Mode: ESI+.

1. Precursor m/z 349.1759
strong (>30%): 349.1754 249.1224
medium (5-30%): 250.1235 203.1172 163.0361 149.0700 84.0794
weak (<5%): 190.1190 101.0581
Ion formula probably C18H25N2O5+. A better scan would help confirm this. (p = 0.70). It comes off at 2.9 min.
Annotated peaks: 349.1754: precursor | 249.1224: C13H17N2O3+ | 203.1172: C12H15N2O+ | 149.0700: C8H9N2O+ | 101.0581: C5H9O2+ | 84.0794: C5H10N+

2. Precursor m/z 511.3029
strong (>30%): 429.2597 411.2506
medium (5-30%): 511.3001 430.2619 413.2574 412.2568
Likely formula C29H44O6 ([M+Na]+, ion C29H44NaO6+). This ion alone may not settle the call. (p = 0.76). It comes off at 4.5 min.

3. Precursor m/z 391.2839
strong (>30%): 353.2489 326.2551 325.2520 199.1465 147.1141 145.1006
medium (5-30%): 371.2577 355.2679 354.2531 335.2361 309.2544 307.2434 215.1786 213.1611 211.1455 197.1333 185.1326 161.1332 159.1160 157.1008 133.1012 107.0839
[M+H]+ of C24H38O4; best candidate, uncertain: 12-Ketolithocholic acid, CC(CCC(=O)O)C1CCC2C3CCC4CC(O)CCC4(C)C3CC(=O)C12C. Likely class: Steroids and steroid derivatives. (p = 0.50). It comes off at 5.8 min.
Possible structures for C24H38O4 [M+H]+ (probability): 12-Ketolithocholic acid, CC(CCC(=O)O)C1CCC2C3CCC4CC(O)CCC4(C)C3CC(=O)C12C (50%) | 7beta-Hydroxy-12-oxo-5beta-cholan-24-oic Acid, CC(CCC(=O)O)C1CCC2C3C(O)CC4CCCCC4(C)C3CC(=O)C12C (4%) | not listed (46%)
Annotated peaks: 325.2520: C23H33O+ loss of CH6O3 | 309.2544: C23H33+ loss of CH6O4 | 215.1786: C16H23+ | 213.1611: C16H21+ | 211.1455: C16H19+ | 199.1465: C15H19+ | 159.1160: C12H15+ | 157.1008: C12H13+ | 145.1006: C11H13+ | 133.1012: C10H13+ | 107.0839: C8H11+

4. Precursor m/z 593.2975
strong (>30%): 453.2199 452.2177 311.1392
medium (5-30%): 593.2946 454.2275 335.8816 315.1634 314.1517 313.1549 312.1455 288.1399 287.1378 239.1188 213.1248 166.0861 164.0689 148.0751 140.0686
Likely formula C32H40N4O7 ([M+H]+, ion C32H41N4O7+). Likely class: Tetrapyrroles and derivatives. (p = 0.86). It comes off at 3.6 min.
Annotated peaks: 593.2946: precursor | 454.2275: C25H32N3O5+ | 315.1634: C13H23N4O5+ | 314.1517: C22H20NO+ | 287.1378: C16H19N2O3+ | 166.0861: C9H12NO2+ | 164.0689: C9H10NO2+ | 148.0751: C9H10NO+

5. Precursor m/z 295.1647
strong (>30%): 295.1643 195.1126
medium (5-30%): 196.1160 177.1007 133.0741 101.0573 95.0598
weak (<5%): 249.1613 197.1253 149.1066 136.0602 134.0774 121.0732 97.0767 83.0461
Ion formula probably C15H23N2O4+. (p = 0.61). It comes off at 2.4 min.
Annotated peaks: 295.1643: precursor | 195.1126: C10H15N2O2+ | 177.1007: C10H13N2O+ | 136.0602: C4H10NO4+ | 133.0741: C8H9N2+ | 95.0598: C5H7N2+

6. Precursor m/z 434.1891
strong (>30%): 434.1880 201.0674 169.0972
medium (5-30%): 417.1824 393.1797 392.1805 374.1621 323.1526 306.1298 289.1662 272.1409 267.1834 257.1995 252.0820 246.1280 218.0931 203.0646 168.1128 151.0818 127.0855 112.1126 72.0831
Likely formula C17H31N5O4S2 ([M+H]+, ion C17H32N5O4S2+). A better scan would help confirm this. (p = 0.81). It comes off at 0.4 min.
Annotated peaks: 434.1880: precursor | 417.1824: C17H31N5O3S2+• | 289.1662: C12H25N4O2S+ | 272.1409: C12H22N3O2S+ | 267.1834: C10H27N4O2S+ | 246.1280: C15H20NS+ | 218.0931: C8H16N3O2S+ | 203.0646: C8H15N2S2+ | 169.0972: C8H13N2O2+ | 168.1128: C8H14N3O+ | 127.0855: C6H11N2O+

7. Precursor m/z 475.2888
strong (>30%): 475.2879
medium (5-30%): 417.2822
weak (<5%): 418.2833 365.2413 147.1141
Likely formula C22H44O9 ([M+Na]+, ion C22H44NaO9+). A better scan would help confirm this. (p = 0.74). It comes off at 5.9 min.
Possible structures for C22H44O9 [M+Na]+ (probability): CCCCCCCCOCCOCCOCCOCCOCCOCCOCC(=O)O (33%) | not listed (67%)

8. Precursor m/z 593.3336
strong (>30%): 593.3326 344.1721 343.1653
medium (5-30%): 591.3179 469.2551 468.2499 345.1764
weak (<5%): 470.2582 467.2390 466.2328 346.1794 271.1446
Likely formula C33H44N4O6 ([M+H]+, ion C33H45N4O6+). Likely class: Tetrapyrroles and derivatives. (p = 0.88). It comes off at 4.2 min.
Possible structures for C33H44N4O6 [M+H]+ (probability): CCC1=C(C)C(=O)NC1CC1=NC(=Cc2[nH]c(CC3NC(=O)C(CC)C3C)c(C)c2CCC(=O)O)C(CCC(=O)O)=C1C (in silico) (12%) | CCC=C(C)C(Cc1[nH]c(C=C2N=C(CC3NC(=O)C(C)=C3CC)C(C)=C2CCC(=O)O)c(CCC(=O)O)c1C)NC=O (4%) | not listed (84%)
Annotated peaks: 593.3326: precursor | 469.2551: C28H37O6+ | 468.2499: C31H34NO3+ | 344.1721: C22H22N3O+

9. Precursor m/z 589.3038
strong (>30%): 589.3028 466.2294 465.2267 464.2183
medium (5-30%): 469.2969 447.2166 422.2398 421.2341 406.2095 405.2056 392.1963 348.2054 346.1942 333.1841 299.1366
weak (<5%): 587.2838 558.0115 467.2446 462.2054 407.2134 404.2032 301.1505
Likely formula C33H40N4O6 ([M+H]+, ion C33H41N4O6+). Likely class: Tetrapyrroles and derivatives. (p = 0.86). It comes off at 4.6 min.
Possible structures for C33H40N4O6 [M+H]+ (probability): CC=C1C(=CC2=NC(=Cc3[nH]c(CC4NC(=O)C(CC)=C4C)c(C)c3CCC(=O)O)C(CCC(=O)O)=C2C)NC(=O)C1C (in silico) (13%) | not listed (87%)
Annotated peaks: 589.3028: precursor | 464.2183: C31H30NO3+ | 462.2054: C31H28NO3+ | 422.2398: C25H32N3O3+ | 406.2095: C24H28N3O3+ | 348.2054: C22H26N3O+ | 346.1942: C15H28N3O6+ | 333.1841: C23H25O2+ | 299.1366: C17H19N2O3+

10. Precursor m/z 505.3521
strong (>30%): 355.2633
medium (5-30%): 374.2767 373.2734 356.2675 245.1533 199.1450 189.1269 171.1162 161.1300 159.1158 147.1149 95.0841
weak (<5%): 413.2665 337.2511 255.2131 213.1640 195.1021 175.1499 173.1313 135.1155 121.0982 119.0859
Ion formula probably C30H49O6+. Likely class: Steroids and steroid derivatives. (p = 0.84). It comes off at 4.6 min.
Possible structures for C30H50O7 [M+H-H2O]+ (probability): CCCCOC(=O)COC(=O)CCC(C)C1CCC2C3C(O)CC4CC(O)CCC4(C)C3CC(O)C12C (7%) | CCC(C)OC(=O)COC(=O)CCC(C)C1CCC2C3C(O)CC4CC(O)CCC4(C)C3CC(O)C12C (5%) | CC(C)COC(=O)COC(=O)CCC(C)C1CCC2C3C(O)CC4CC(O)CCC4(C)C3CC(O)C12C (5%) | not listed (83%)
Annotated peaks: 373.2734: C24H37O3+ | 355.2633: C24H35O2+ | 245.1533: C16H21O2+ | 189.1269: C13H17O+ | 171.1162: C13H15+ | 159.1158: C12H15+ | 147.1149: C11H15+ | 135.1155: C10H15+ | 119.0859: C9H11+ | 95.0841: C7H11+

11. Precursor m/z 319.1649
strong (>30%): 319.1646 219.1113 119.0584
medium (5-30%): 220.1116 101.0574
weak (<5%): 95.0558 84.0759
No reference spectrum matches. Ranked ion formulas (unconfirmed): C17H23N2O4+ 0.46. It comes off at 2.6 min.

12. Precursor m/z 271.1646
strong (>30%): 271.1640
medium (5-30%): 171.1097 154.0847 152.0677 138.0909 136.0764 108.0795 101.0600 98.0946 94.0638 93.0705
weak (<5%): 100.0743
Likely formula C13H22N2O4 ([M+H]+, ion C13H23N2O4+). (p = 0.74). It comes off at 2.1 min.
Possible structures for C13H22N2O4 [M+H]+ (probability): O=C(O)CCCCN=CCC=NCCCCC(=O)O (in silico) (10%) | not listed (90%)
Annotated peaks: 271.1640: precursor | 154.0847: C8H12NO2+ | 138.0909: C8H12NO+ | 108.0795: C7H10N+ | 101.0600: C5H9O2+ | 100.0743: C5H10NO+ | 98.0946: C6H12N+ | 94.0638: C6H8N+

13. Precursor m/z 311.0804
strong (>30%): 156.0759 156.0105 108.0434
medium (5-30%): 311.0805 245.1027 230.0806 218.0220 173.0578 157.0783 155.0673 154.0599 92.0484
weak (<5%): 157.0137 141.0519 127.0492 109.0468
Likely Sulfadimethoxine, COc1cc(NS(=O)(=O)c2ccc(N)cc2)nc(OC)n1 (C12H14N4O4S, [M+H]+). (p = 0.79). It comes off at 3.9 min.
Possible structures for C12H14N4O4S [M+H]+ (probability): Sulfadimethoxine, COc1cc(NS(=O)(=O)c2ccc(N)cc2)nc(OC)n1 (79%) | sulphamoprine, COc1cc(OC)nc(NS(=O)(=O)c2ccc(N)cc2)n1 (9%) | Sulfadoxine, COc1ncnc(NS(=O)(=O)c2ccc(N)cc2)c1OC (5%) | not listed (7%)
Annotated peaks: 311.0805: precursor | 245.1027: C12H13N4O2+ loss of H2O2S | 218.0220: C6H8N3O4S+ loss of C6H7N | 156.0759: C6H10N3O2+ | 156.0105: C6H6NO2S+ | 154.0599: C6H8N3O2+ | 108.0434: C6H6NO+ | 92.0484: C6H6N+

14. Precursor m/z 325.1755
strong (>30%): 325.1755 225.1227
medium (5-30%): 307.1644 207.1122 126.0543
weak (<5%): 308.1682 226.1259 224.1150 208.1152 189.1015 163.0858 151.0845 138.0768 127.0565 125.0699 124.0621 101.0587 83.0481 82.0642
Ion formula probably C16H25N2O5+. The call may need more than this one scan. (p = 0.65). It comes off at 2.8 min.
Annotated peaks: 325.1755: precursor | 307.1644: C16H23N2O4+ loss of H2O | 225.1227: C11H17N2O3+ | 207.1122: C11H15N2O2+ | 189.1015: C11H13N2O+ | 163.0858: C9H11N2O+ | 126.0543: C6H8NO2+ | 125.0699: C6H9N2O+ | 101.0587: C5H9O2+ | 83.0481: C5H7O+

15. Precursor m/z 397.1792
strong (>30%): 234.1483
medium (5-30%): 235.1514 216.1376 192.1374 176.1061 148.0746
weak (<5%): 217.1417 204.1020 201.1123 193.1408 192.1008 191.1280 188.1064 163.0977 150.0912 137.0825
Ion formula probably C19H29N2O5S+. (p = 0.56). It comes off at 3.7 min.
Annotated peaks: 234.1483: C14H20NO2+ | 216.1376: C14H18NO+ | 192.1374: C12H18NO+ | 176.1061: C11H14NO+ | 148.0746: C9H10NO+

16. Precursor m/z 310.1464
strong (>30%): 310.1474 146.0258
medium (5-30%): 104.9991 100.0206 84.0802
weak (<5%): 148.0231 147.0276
Likely formula C16H23NO3S ([M+H]+, ion C16H24NO3S+). Likely class: Carboxylic acids and derivatives. A better scan would help confirm this. (p = 0.90). It comes off at 2.4 min.
Possible structures for C16H23NO3S [M+H]+ (probability): CCC(C)(C)c1ccc(OCC2NC(C(=O)O)CS2)cc1 (13%) | Cc1ccc(C(C)(C)C)c(OCC2NC(C(=O)O)CS2)c1 (3%) | not listed (84%)
Annotated peaks: 310.1474: precursor | 146.0258: C5H8NO2S+ | 104.9991: C3H5O2S+ | 100.0206: C4H6NS+ | 84.0802: C5H10N+

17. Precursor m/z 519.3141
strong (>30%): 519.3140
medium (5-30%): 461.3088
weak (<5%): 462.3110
[M+Na]+ of C24H48O10; best candidate, uncertain: CCCCCCCCOCCOCCOCCOCCOCCOCCOCCOCC(=O)O. (p = 0.60). It comes off at 5.9 min.
Possible structures for C24H48O10 [M+Na]+ (probability): CCCCCCCCOCCOCCOCCOCCOCCOCCOCCOCC(=O)O (60%) | not listed (40%)

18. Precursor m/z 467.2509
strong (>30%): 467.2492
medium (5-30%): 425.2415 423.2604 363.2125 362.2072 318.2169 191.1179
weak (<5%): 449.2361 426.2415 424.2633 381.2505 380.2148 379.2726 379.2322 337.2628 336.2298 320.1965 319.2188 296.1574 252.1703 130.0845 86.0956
Ion formula probably C22H35N4O7+. (p = 0.58). It comes off at 2.6 min.
Possible structures for C22H34N4O7 [M+H]+ (probability): CC(=O)NC(CCCCN=c1ccn(CCCCC(NC(C)=O)C(=O)O)c(C)c1O)C(=O)O (23%) | not listed (77%)
Annotated peaks: 467.2492: precursor | 449.2361: C22H33N4O6+ loss of H2O | 426.2415: C20H34N4O6+• | 423.2604: C21H35N4O5+ loss of CO2 | 381.2505: C21H35NO5+• | 380.2148: C19H30N3O5+ loss of C3H5NO2 | 379.2322: C19H31N4O4+ loss of C3H4O3 | 362.2072: C19H28N3O4+ | 336.2298: C21H28N4+• | 296.1574: C14H22N3O4+ | 191.1179: C11H15N2O+ | 130.0845: C6H12NO2+ | 86.0956: C5H12N+

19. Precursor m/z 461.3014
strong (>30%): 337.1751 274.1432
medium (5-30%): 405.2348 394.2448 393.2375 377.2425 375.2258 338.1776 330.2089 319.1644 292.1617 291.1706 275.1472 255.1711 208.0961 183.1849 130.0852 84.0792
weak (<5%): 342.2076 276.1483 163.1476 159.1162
Likely formula C26H40N2O5 ([M+H]+, ion C26H41N2O5+). (p = 0.84). It comes off at 5.0 min.
Annotated peaks: 405.2348: C22H33N2O5+ loss of C4H8 | 393.2375: C21H33N2O5+ loss of C5H8 | 375.2258: C21H31N2O4+ loss of C5H10O | 337.1751: C17H25N2O5+ | 319.1644: C17H23N2O4+ | 274.1432: C16H20NO3+ | 255.1711: C18H23O+ | 208.0961: C11H14NO3+ | 183.1849: C11H23N2+ | 163.1476: C12H19+ | 130.0852: C6H12NO2+ | 84.0792: C5H10N+

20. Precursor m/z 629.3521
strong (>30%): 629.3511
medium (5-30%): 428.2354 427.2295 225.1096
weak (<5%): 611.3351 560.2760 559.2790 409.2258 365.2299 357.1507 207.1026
Ion formula probably C30H54NaO12+. (p = 0.76). It comes off at 6.0 min.
Annotated peaks: 629.3511: precursor | 611.3351: C30H52NaO11+ loss of H2O

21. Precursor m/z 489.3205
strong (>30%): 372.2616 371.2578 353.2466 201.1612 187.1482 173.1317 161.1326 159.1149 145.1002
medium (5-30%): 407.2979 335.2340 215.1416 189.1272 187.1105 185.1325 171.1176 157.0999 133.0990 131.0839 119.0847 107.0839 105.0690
Likely formula C29H44O6 ([M+H]+, ion C29H45O6+). (p = 0.77). It comes off at 4.5 min.
Possible structures for C29H44O6 [M+H]+ (probability): CC1(C)CCC2(C(=O)O)CCC3=C(CCC4C3(C)CCC3C4(C)CC(O)C(O)C3(C)C(=O)O)C2C1 (27%) | not listed (73%)
Annotated peaks: 371.2578: C24H35O3+ | 353.2466: C24H33O2+ | 215.1416: C15H19O+ | 201.1612: C15H21+ | 189.1272: C13H17O+ | 187.1482: C14H19+ | 187.1105: C13H15O+ | 185.1325: C14H17+ | 173.1317: C13H17+ | 161.1326: C12H17+ | 159.1149: C12H15+ | 157.0999: C12H13+ | 145.1002: C11H13+ | 131.0839: C10H11+ | 119.0847: C9H11+ | 107.0839: C8H11+ | 105.0690: C8H9+

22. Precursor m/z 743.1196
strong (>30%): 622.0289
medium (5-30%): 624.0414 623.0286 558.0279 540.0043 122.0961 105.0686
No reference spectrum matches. Formula: undetermined. Fragments with one fitting formula: 122.0961 C8H12N+, 105.0686 C8H9+. It comes off at 0.8 min.

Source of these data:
Organism: Mus musculus
Acquired on: maXis
Genotype: ChAT-Cre
Extract: 50% methanol
Method: C18 UHPLC maXis positive
Treatment: DREADD stimulation
Time: post-injection day 5
Material: fecal pellet
Latitude and longitude as deposited: 34.15 N, 118.14 W
Study: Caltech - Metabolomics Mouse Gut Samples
